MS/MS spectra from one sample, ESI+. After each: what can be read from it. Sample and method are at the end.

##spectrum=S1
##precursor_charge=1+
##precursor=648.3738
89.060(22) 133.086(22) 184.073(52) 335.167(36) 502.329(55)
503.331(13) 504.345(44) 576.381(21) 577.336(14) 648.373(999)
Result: Small ions: 89.060 C4H9O2+. Retention time: 2708 s.

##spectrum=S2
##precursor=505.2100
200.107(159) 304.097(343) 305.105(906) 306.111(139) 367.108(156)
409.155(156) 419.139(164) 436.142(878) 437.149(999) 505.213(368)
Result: Losses from the precursor: C5H8 to 437.149. Candidate ion formulas, none certain: C30H30N2NaO4+ (score 0.19, explains 94%). Retention time: 2832 s.

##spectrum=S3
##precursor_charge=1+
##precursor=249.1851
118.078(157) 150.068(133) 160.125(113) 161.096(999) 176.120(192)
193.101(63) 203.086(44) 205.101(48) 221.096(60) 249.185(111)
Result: C16H25O2+; most likely C16H24O2 as [M+H]+. No structure assigned. Estimated probability 0.75. Retention time: 2739 s.

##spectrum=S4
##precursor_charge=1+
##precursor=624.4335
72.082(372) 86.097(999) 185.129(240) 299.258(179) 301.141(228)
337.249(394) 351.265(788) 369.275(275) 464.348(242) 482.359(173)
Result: Assigned ions: 351.265 C20H35N2O3+, 86.097 C5H12N+. [M+H]+ of C32H57N5O7; a weak lead is Chrysogeamide B, CCCCCCC(C)C1CC(=O)NCC(=O)NC(C(C)C)C(=O)NC(CC(C)C)C(=O)NC(C)C(=O)NC(C(C)C)C(=O)O1 or something close to it. Class: Peptidomimetics. Estimated probability 0.50. Retention time: 2694 s.

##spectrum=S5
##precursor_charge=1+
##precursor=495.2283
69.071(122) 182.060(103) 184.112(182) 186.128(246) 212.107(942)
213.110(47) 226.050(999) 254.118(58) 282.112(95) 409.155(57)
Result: Best ion formula, uncertain: C31H31N2O4+. Another ion of the same compound would help confirm this. Estimated probability 0.74. Retention time: 2820 s.

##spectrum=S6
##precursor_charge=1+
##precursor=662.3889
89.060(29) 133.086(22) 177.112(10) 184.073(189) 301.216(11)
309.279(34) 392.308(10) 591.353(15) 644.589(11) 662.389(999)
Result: Small ions: 89.060 C4H9O2+. Candidate ion formulas, none certain: C36H56NO10+ (score 0.13, explains 93%); C29H61NO13P+ (score 0.09, explains 93%). Retention time: 2794 s.

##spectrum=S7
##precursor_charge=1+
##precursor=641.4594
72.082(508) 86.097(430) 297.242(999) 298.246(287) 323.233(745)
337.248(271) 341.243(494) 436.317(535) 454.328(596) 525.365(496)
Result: Fragments: 297.242 C18H33O3+, 72.082 C4H10N+. [M+NH4]+ of C32H57N5O7; a weak lead is Chrysogeamide B, CCCCCCC(C)C1CC(=O)NCC(=O)NC(C(C)C)C(=O)NC(CC(C)C)C(=O)NC(C)C(=O)NC(C(C)C)C(=O)O1 or something close to it. Class: Peptidomimetics. Estimated probability 0.52. Retention time: 2739 s.

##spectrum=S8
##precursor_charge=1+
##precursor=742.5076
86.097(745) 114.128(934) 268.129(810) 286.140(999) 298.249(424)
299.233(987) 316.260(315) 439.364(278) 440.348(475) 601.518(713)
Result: Small ions: 114.128 C7H16N+, 86.097 C5H12N+. Retention time: 2673 s.

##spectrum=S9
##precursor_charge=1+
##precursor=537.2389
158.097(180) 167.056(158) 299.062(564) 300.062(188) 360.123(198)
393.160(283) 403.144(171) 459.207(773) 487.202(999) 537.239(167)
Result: Small ions: 158.097 C11H12N+. Retention time: 2764 s.

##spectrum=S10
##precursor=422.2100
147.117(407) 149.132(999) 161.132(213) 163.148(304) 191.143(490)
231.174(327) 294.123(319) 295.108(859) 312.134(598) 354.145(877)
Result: Small ions: 163.148 C12H19+, 161.132 C12H17+, 149.132 C11H17+, 147.117 C11H15+. Retention time: 2701 s.

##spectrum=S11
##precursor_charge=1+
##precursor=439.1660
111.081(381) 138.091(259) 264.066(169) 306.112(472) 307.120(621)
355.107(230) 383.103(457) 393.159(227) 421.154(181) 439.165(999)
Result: Fragment formulas: 393.159 C26H21N2O2+, 383.103 C23H15N2O4+, 306.112 C19H16NO3+, 264.066 C16H10NO3+, 138.091 C8H12NO+, 111.081 C7H11O+. C27H23N2O4+; most likely C27H22N2O4 as [M+H]+. No structure assigned. Estimated probability 0.76. Retention time: 2833 s.
Structure candidates for C27H22N2O4 [M+H]+, most likely first: Semicochliodinol A, CC(C)=CCc1ccc2[nH]cc(C3=C(O)C(=O)C(c4c[nH]c5ccccc45)=C(O)C3=O)c2c1 (0.29); Semicochliodinol B, CC(C)=CCc1ccc2c(C3=C(O)C(=O)C(c4c[nH]c5ccccc45)=C(O)C3=O)c[nH]c2c1 (0.13); Asterriquinone SU-5228, CC(C)=CCc1[nH]c2ccccc2c1C1=C(O)C(=O)C(c2c[nH]c3ccccc23)=C(O)C1=O (0.07); none of these (0.51)

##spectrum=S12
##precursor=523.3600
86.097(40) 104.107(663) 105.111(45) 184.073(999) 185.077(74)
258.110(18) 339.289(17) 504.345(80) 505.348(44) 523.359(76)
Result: Composition C26H53NO7P+; not identified further. Class: Glycerophospholipids. What was isolated is the M+1 isotope of that ion. Estimated probability 0.95. Retention time: 2787 s.

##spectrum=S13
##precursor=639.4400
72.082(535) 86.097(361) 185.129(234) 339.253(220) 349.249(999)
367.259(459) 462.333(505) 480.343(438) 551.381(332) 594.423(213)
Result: Small ions: 86.097 C5H12N+, 72.082 C4H10N+. Retention time: 2657 s.

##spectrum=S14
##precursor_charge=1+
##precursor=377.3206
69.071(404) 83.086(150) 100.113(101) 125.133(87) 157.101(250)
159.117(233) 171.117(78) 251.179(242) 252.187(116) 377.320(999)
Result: Assigned ions: 251.179 C19H23+, 159.117 C12H15+, 157.101 C12H13+, 125.133 C9H17+, 83.086 C6H11+, 69.071 C5H9+. C28H41+; most likely C28H44O2 as [M+H-2H2O]+. No structure assigned. Class: Steroids and steroid derivatives. Estimated probability 0.80. Retention time: 2781 s.
Structure candidates for C28H44O2 [M+H-2H2O]+, most likely first: 5,6-Epoxyergosterol, CC(C)C(C)C=CC(C)C1CCC2C3=CC4OC45CC(O)CCC5(C)C3CCC21C (0.10); CC(C)C(C)C=CC(C)C1CCC2C3=CCC4(O)CC(O)CCC4(C)C3=CCC21C (in silico) (0.04); CC(C)C(C)C=CC(C)C1CCC2C3=CC(O)C4=CC(O)CCC4(C)C3CCC21C (in silico) (0.04); none of these (0.82)

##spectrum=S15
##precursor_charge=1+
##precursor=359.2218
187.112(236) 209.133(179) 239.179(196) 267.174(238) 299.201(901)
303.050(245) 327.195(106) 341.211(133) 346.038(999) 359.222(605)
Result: Losses from the precursor: H2O to 341.211, CH4O to 327.195, C2H4O2 to 299.201. Fragment formulas: 299.201 C20H27O2+, 267.174 C19H23O+. Composition C22H31O4+; not identified further. Estimated probability 1.00. Retention time: 2720 s.

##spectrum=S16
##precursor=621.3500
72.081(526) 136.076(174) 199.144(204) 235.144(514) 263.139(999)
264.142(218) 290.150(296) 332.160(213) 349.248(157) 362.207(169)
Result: Small ions: 72.081 C4H10N+. Retention time: 2746 s.

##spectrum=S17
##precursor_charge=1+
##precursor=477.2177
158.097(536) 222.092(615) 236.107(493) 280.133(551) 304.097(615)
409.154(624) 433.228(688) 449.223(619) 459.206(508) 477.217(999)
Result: Losses from the precursor: CO to 449.223, CO2 to 433.228. Fragment formulas: 449.223 C30H29N2O2+, 433.228 C30H29N2O+, 409.154 C26H21N2O3+, 222.092 C15H12NO+. Best ion formula, uncertain: C31H29N2O3+. Estimated probability 0.81. Retention time: 2817 s.

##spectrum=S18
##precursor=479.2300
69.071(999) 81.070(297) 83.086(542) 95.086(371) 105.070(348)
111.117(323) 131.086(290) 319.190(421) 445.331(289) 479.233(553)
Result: Small ions: 111.117 C8H15+, 105.070 C8H9+, 95.086 C7H11+, 83.086 C6H11+, 69.071 C5H9+. Candidate ion formulas, none certain: C20H42NaO7P2+ (score 0.11, explains 95%). Retention time: 2695 s.

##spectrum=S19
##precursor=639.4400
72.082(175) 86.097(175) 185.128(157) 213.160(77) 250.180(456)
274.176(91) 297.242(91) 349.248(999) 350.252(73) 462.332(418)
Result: Small ions: 86.097 C5H12N+, 72.082 C4H10N+. Candidate ion formulas, none certain: C35H63N2O6S+ (score 0.08, explains 97%). Retention time: 2705 s.

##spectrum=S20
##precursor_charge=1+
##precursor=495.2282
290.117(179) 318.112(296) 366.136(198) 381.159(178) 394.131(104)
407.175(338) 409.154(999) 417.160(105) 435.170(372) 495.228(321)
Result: Candidate ion formulas, none certain: C23H35N4O6S+ (score 0.11, explains 96%). Retention time: 2787 s.

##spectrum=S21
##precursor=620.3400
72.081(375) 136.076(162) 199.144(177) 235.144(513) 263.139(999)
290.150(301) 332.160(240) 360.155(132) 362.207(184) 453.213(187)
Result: Small ions: 72.081 C4H10N+. Retention time: 2746 s.

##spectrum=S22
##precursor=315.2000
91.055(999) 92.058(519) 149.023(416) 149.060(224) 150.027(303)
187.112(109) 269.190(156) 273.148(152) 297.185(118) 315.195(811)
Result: Small ions: 91.055 C7H7+. Retention time: 2829 s.

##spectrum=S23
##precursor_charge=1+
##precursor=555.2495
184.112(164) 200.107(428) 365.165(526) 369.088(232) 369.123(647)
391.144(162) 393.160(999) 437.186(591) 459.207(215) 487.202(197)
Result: Fragment formulas: 437.186 C28H25N2O3+, 393.160 C26H21N2O2+, 369.123 C23H17N2O3+, 365.165 C25H21N2O+. Best ion formula, uncertain: C33H35N2O6+. Estimated probability 0.58. Retention time: 2760 s.
Structure candidates for C33H34N2O6 [M+H]+, most likely first: COCc1cc(-c2ccccc2)c2c(C)c1C(C(=O)CC(=O)OC(C)(C)C)OCCc1cccc(c1)-c1noc-2n1 (0.29); none of these (0.71)

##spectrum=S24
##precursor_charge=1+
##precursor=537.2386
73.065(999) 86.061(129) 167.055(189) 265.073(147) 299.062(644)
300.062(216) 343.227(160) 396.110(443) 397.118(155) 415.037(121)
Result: Small ions: 86.061 C4H8NO+, 73.065 C4H9O+. Retention time: 2692 s.

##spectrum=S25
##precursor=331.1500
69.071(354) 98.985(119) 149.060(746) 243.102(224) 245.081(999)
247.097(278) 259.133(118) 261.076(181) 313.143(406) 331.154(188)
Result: Reads as calcium adduct ion (CaC14H29NO3S+). Estimated probability 0.55. Retention time: 2666 s.

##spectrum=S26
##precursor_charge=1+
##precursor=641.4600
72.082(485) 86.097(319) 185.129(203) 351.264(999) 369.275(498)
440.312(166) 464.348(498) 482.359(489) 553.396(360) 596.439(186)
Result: Losses from the precursor: CH3NO to 596.439. Main product ions: 596.439 C31H58N5O6+, 553.396 C29H53N4O6+, 185.129 C9H17N2O2+, 86.097 C5H12N+, 72.082 C4H10N+. C32H61N6O7+; most likely C32H57N5O7 as [M+NH4]+. No structure assigned. Class: Peptidomimetics. Estimated probability 1.00. Retention time: 2836 s.
Structure candidates for C32H57N5O7 [M+NH4]+, most likely first: emericellamide F, CCCCCCCCC(C)C1CC(=O)NCC(=O)NC(C(C)C)C(=O)NC(CC(C)C)C(=O)NC(C)C(=O)NC(C)C(=O)O1 (0.07); emericellamide E, CCCCCCCCCC1OC(=O)C(C)NC(=O)C(C)NC(=O)C(CC(C)C)NC(=O)C(C(C)C)NC(=O)CNC(=O)C1C (0.03); none of these (0.90)

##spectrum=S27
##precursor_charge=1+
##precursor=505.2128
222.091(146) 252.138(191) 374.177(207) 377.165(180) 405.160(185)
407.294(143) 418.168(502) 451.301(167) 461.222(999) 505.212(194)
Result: Candidate ion formulas, none certain: C32H29N2O4+ (score 0.31, explains 79%). Retention time: 2661 s.

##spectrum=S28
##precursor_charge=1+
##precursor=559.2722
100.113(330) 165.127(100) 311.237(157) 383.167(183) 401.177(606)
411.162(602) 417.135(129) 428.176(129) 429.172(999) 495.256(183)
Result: Losses from the precursor: CH2O2 + H2O to 495.256. Small ions: 100.113 C6H14N+. Retention time: 2707 s.

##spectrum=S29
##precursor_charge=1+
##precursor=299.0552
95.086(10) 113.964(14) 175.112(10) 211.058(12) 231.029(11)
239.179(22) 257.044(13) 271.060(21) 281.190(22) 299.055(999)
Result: Losses from the precursor: CO to 271.060, C2H2O to 257.044. Fragments: 271.060 C15H11O5+, 257.044 C14H9O5+, 231.029 C12H7O5+. Best ion formula, uncertain: C16H11O6+. Retention time: 2713 s.

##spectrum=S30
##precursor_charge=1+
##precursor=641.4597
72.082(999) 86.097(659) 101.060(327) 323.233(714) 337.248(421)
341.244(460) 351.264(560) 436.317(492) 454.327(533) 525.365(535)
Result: Main product ions: 525.365 C27H49N4O6+, 341.244 C18H33N2O4+, 86.097 C5H12N+, 72.082 C4H10N+. [M+NH4]+ of C32H57N5O7; a weak lead is Chrysogeamide B, CCCCCCC(C)C1CC(=O)NCC(=O)NC(C(C)C)C(=O)NC(CC(C)C)C(=O)NC(C)C(=O)NC(C(C)C)C(=O)O1 or something close to it. Class: Peptidomimetics. Estimated probability 0.52. Retention time: 2689 s.

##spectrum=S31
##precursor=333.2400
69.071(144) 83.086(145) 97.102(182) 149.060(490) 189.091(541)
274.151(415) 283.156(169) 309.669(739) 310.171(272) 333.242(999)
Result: Small ions: 97.102 C7H13+, 83.086 C6H11+, 69.071 C5H9+. Retention time: 2698 s.

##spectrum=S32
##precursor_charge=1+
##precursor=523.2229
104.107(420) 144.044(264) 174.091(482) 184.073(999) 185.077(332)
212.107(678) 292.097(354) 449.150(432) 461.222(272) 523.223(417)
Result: Small ions: 104.107 C5H14NO+. Retention time: 2678 s.

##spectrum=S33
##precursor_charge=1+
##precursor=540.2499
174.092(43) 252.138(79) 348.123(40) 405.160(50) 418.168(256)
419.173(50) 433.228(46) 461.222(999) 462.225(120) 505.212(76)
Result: Candidate ion formulas, none certain: C32H34N3O5+ (score 0.34, explains 90%). Retention time: 2662 s.

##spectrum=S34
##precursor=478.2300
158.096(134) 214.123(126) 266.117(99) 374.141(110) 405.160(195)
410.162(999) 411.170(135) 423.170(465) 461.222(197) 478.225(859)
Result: Small ions: 158.096 C11H12N+. Retention time: 2740 s.

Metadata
Species: Aspergillus nidulans
MS platform: Q Exactive
Preparation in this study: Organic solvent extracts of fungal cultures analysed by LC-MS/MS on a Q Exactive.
Genotype: wild type
Extract: organic solvent extract
Strain: FGSC A4
Project: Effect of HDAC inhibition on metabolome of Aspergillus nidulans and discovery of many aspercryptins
Tags: HDAC inhibition, natural products, Secondary Metabolites, aspercryptin, fellutamide
Repository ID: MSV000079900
